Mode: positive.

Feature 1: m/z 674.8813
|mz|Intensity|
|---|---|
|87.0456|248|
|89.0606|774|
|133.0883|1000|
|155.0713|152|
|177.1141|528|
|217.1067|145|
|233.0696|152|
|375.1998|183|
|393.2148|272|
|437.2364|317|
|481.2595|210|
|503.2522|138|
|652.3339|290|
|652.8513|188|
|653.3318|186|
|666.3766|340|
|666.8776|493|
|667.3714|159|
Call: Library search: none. Formula: undetermined. RT 5.0 min.

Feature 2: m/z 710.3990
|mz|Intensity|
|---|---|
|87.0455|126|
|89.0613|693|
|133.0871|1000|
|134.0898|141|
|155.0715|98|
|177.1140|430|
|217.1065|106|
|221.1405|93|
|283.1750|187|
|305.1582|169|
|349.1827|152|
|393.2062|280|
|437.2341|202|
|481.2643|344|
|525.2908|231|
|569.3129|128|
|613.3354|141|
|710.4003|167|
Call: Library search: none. Formula: undetermined. RT 5.2 min.

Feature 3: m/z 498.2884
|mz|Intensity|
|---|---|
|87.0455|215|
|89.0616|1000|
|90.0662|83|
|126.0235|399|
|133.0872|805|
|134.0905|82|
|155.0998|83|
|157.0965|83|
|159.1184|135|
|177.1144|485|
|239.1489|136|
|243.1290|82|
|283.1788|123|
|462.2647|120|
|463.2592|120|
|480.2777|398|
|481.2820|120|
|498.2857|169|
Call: Composition C26H44NO6S+; not identified further. Class: Steroids and steroid derivatives. This scan alone may not settle the call. RT 5.3 min.
Assigned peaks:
87.0455: C4H7O2+
126.0235: C2H8NO3S+
159.1184: C12H15+
239.1489: C14H23OS+
283.1788: C15H25NO4+•

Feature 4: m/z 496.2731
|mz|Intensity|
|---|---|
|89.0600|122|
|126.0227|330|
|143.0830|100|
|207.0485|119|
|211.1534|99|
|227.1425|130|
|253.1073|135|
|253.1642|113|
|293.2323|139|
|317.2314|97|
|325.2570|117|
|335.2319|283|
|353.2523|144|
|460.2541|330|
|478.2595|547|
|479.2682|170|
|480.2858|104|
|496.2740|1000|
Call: Composition C26H42NO6S+; not identified further. Class: Steroids and steroid derivatives. RT 5.3 min.
Assigned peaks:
126.0227: C2H8NO3S+
207.0485: C11H11O2S+
211.1534: C13H23S+
253.1073: C17H17S+
253.1642: C15H25OS+
293.2323: C19H33S+
317.2314: C21H33S+
460.2541: C26H38NO4S+
496.2740: C26H42NO6S+ (precursor)

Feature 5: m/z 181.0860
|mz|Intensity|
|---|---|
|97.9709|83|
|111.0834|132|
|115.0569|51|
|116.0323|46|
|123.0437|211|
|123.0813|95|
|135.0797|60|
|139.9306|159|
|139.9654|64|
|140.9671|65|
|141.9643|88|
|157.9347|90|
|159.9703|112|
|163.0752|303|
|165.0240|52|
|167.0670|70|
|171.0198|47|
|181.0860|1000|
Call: Tentative composition C10H13O3+. RT 5.6 min.

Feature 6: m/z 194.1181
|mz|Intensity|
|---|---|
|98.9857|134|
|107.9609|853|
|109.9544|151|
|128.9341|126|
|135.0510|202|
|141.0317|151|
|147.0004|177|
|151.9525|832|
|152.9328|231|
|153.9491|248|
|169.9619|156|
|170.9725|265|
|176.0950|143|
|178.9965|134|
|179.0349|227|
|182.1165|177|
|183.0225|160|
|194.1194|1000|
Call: Tentative composition C11H16NO2+. This scan alone may not settle the call. Some main peaks are unassigned, so the spectrum may be mixed. RT 5.7 min.

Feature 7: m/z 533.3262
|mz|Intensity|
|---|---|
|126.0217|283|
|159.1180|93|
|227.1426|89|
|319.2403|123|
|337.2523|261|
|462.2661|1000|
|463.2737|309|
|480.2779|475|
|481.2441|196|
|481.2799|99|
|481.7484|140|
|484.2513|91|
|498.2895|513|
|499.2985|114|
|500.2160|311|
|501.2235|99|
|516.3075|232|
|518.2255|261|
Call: [M+NH4]+ of C26H45NO7S; probably Taurocholic acid, CC(CCC(=O)NCCS(=O)(=O)O)C1CCC2C3C(O)CC4CC(O)CCC4(C)C3CC(O)C12C or a near isomer. Class: Steroids and steroid derivatives. RT 5.7 min.
Candidates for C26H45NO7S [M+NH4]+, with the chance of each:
Taurocholic acid, CC(CCC(=O)NCCS(=O)(=O)O)C1CCC2C3C(O)CC4CC(O)CCC4(C)C3CC(O)C12C 0.42
CC(CCC(=O)NCCS(=O)(=O)O)C1CCC2C3(O)CCC4CC(O)CCC4(C)C3CC(O)C12C 0.09
CC(CCC(=O)NCCS(=O)(=O)O)C1CCC2C3C(O)CC4CC(O)CCC4(C)C3(O)CCC12C 0.05
CC1CC(O)CC2CC(O)C3C(CC(O)C4(C)C(C(C)CCC(=O)NCCS(=O)(=O)O)CCC34)C12 0.05
CC(CCC(=O)NCCS(=O)(=O)O)C1C(O)CC2C3C(O)CC4CC(O)CCC4(C)C3CCC21C 0.04
something else 0.35
Assigned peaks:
159.1180: C12H15+
319.2403: C19H31N2O2+
337.2523: C19H33N2O3+
463.2737: C23H43O7S+
498.2895: C26H44NO6S+
499.2985: C26H45NO6S+•

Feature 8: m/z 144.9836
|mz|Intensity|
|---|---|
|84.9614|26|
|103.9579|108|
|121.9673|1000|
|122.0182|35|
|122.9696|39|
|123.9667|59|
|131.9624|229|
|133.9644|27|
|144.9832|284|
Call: Reads as chromium adduct ion (CrC2H7NO3+). This scan alone may not settle the call. RT 5.8 min.

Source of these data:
Species: Mus musculus
Acquired on: maXis 4G
Preparation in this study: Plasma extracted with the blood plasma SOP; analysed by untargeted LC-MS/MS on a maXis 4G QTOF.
Group: specific-pathogen-free mouse
Title: Nobel twin study blood plasma
Tags: blood, serum, twins, NAFLD, Cirrhosis
Accession: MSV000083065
